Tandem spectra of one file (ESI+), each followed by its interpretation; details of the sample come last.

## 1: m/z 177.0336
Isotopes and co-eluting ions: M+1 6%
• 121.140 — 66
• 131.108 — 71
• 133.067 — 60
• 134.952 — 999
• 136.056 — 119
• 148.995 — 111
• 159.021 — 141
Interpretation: Reads as inorganic or metal-containing ion. A better scan would help confirm this. Eluted at 223 s. CE 35.

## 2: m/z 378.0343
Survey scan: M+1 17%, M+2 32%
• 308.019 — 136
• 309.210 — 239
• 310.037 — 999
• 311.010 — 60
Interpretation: Reads as inorganic or metal-containing ion. A better scan would help confirm this. Eluted at 224 s. CE 35.

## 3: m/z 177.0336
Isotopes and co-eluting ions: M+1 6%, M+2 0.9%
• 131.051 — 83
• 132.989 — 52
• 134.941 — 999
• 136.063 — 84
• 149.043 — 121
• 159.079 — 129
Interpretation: Reads as inorganic or metal-containing ion. A better scan would help confirm this. Eluted at 225 s. CE 35.

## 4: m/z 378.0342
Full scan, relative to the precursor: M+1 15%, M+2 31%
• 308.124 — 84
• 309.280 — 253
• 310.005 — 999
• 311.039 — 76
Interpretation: Reads as inorganic or metal-containing ion. A better scan would help confirm this. Eluted at 228 s. CE 35.

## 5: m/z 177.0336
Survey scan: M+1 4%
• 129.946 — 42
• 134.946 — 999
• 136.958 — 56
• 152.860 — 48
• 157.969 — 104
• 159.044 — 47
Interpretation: Reads as inorganic or metal-containing ion. A better scan would help confirm this. Eluted at 228 s. CE 35.

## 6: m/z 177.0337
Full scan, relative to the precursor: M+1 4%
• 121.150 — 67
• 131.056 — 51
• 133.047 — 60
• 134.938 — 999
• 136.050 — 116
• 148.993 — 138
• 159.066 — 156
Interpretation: Reads as inorganic or metal-containing ion. A better scan would help confirm this. Eluted at 230 s. CE 35.

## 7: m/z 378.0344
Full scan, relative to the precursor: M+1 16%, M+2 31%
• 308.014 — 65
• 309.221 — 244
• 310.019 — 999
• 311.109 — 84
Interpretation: Reads as inorganic or metal-containing ion. A better scan would help confirm this. Eluted at 231 s. CE 35.

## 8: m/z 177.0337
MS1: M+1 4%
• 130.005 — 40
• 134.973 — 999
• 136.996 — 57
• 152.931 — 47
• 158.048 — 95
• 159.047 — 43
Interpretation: Reads as inorganic or metal-containing ion. A better scan would help confirm this. Eluted at 232 s. CE 35.

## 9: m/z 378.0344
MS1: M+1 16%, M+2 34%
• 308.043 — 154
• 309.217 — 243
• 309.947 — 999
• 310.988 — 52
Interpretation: Reads as inorganic or metal-containing ion. A better scan would help confirm this. Eluted at 233 s. CE 35.

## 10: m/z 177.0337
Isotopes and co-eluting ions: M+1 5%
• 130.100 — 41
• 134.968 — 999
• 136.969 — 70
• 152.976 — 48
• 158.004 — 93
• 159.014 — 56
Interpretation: Reads as inorganic or metal-containing ion. A better scan would help confirm this. Eluted at 234 s. CE 35.

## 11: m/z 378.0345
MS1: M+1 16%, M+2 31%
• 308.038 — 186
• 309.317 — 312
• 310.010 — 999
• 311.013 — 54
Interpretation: Reads as inorganic or metal-containing ion. A better scan would help confirm this. Eluted at 235 s. CE 35.

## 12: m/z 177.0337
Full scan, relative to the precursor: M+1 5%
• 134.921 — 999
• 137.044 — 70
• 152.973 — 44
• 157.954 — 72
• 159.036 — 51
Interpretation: Reads as inorganic or metal-containing ion. A better scan would help confirm this. Eluted at 236 s. CE 35.

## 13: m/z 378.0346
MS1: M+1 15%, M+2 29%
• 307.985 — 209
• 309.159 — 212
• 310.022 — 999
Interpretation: Reads as inorganic or metal-containing ion. A better scan would help confirm this. Eluted at 237 s. CE 35.

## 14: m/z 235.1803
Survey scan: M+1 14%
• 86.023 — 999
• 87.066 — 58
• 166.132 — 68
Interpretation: Best ion formula, uncertain: C14H23N2O+. Some main peaks are unassigned, so the spectrum may be mixed. Eluted at 238 s. CE 35.

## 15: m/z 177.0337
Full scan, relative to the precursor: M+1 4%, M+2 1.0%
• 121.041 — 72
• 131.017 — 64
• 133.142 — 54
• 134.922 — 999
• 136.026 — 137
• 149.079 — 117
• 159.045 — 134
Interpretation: Reads as inorganic or metal-containing ion. A better scan would help confirm this. Eluted at 238 s. CE 35.

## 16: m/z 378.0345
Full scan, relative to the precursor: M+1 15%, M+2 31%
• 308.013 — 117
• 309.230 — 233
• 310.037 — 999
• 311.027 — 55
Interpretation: Reads as inorganic or metal-containing ion. A better scan would help confirm this. Eluted at 239 s. CE 35.

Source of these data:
Listed for the study as a whole: Jatropha curcas, blank sample
Mass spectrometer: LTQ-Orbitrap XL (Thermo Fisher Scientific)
This injection: organism: Jatropha curcas; isolate: KDRI2022_SE15_JC0002; tissue: fruit
Study: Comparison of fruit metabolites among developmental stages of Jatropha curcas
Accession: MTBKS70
